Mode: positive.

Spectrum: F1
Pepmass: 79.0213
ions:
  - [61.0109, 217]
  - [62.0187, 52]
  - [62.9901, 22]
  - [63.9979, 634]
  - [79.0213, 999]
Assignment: Losses from the precursor: H2O to 61.0109. Best structure, with high confidence: Dimethyl sulfoxide, C[S+](C)[O-] (C2H6OS, [M+H]+). Estimated probability 0.90. tR 19.8 min.
Structure candidates for C2H6OS [M+H]+, most likely first: Dimethyl sulfoxide, C[S+](C)[O-]: 0.90 | none of these: 0.10

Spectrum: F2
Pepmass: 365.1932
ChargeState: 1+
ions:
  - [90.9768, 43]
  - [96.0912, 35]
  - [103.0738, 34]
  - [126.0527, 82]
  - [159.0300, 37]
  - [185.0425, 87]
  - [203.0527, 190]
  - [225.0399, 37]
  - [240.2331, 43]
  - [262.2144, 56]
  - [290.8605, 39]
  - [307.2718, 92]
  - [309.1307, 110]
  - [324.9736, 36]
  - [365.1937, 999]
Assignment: Losses from the precursor: C4H8 to 309.1307. Best ion formula, uncertain: C18H30NaO6+. A better scan would help confirm this. tR 19.9 min.

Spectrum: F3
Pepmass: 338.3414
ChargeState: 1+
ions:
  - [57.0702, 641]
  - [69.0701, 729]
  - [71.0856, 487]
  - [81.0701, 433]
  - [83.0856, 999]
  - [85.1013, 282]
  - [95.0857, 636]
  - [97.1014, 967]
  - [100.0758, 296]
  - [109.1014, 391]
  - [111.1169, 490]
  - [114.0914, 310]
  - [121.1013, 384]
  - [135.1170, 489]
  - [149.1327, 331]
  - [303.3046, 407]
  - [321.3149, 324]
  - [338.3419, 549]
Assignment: Losses from the precursor: NH3 to 321.3149, H2O + NH3 to 303.3046. Peaks explained: 97.1014 C7H13+, 83.0856 C6H11+. C22H44NO+; most likely C22H43NO as [M+H]+. No structure assigned. Class: Fatty Acyls. Estimated probability 0.95. tR 19.8 min.

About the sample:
MS platform: Q Exactive HF
Sample: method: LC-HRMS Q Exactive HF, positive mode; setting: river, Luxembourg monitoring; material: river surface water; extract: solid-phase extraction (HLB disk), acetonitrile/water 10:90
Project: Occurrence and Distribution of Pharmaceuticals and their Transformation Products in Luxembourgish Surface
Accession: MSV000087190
